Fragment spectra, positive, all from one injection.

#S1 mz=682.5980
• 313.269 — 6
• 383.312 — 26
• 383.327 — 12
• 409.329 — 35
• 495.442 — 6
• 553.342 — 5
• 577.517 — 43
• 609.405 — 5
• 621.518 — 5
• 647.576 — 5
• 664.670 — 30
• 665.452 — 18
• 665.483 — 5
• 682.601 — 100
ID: C41H80NO6+; most likely C41H76O6 as [M+NH4]+. No structure assigned. It comes off at 8.9 min.

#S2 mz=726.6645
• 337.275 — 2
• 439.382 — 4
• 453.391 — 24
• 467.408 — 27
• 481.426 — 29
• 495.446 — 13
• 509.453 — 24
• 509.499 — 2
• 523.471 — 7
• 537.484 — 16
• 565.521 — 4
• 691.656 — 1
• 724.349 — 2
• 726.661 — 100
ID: Tentative composition C44H88NO6+. A better scan would help confirm this. It comes off at 9.6 min.

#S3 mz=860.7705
• 559.471 — 3 C36H63O4+
• 561.484 — 11
• 563.500 — 18
• 565.519 — 5 C36H69O4+
• 573.485 — 6 C37H65O4+
• 575.502 — 9 C37H67O4+
• 577.515 — 2
• 587.501 — 11 C38H67O4+
• 589.518 — 4 C38H69O4+
• 601.519 — 6 C39H69O4+
• 603.535 — 7 C39H71O4+
• 825.728 — 2
• 843.736 — 5
• 860.769 — 100 precursor
ID: Ion formula C54H102NO6+; adduct and structure open. It comes off at 10.4 min.

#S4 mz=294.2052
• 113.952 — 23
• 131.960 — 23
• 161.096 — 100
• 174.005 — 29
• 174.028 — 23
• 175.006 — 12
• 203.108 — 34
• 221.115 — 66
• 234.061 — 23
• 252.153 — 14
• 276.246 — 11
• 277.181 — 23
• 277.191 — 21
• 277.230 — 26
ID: Ion formula C17H28NO3+; adduct and structure open. Much of the strong signal is not assigned to this ion. It comes off at 8.9 min.

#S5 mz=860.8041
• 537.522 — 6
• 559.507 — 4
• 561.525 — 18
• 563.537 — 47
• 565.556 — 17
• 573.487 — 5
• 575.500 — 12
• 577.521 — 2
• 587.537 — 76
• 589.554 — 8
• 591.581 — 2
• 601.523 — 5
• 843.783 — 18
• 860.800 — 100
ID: Formula: undetermined. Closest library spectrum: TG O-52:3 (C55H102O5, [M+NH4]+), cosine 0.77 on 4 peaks; too weak to name it. It comes off at 10.9 min.

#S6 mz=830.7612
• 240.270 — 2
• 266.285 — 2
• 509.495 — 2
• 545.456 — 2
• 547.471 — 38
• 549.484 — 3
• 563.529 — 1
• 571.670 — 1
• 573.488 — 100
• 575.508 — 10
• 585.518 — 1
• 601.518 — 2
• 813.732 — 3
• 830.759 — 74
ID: Formula: undetermined. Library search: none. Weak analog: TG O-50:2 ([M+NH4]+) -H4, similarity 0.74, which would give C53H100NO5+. It comes off at 10.5 min.

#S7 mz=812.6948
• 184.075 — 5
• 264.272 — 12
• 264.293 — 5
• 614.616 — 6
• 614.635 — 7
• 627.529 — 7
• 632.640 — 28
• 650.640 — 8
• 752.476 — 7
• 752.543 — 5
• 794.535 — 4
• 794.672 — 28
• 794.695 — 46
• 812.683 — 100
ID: Ion formula C48H94NO8+; adduct and structure open. It comes off at 8.4 min.

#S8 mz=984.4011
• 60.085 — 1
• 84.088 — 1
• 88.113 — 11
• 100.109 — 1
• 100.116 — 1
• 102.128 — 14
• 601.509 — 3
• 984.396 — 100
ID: Low-mass fragments fit 102.128 C6H16N+, 88.113 C5H14N+. Formula: undetermined. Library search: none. It comes off at 10.5 min.

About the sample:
Organism: Homo sapiens
Study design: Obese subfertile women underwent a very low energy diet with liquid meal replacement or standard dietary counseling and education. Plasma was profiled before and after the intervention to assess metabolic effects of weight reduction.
Run details: material: plasma
Project: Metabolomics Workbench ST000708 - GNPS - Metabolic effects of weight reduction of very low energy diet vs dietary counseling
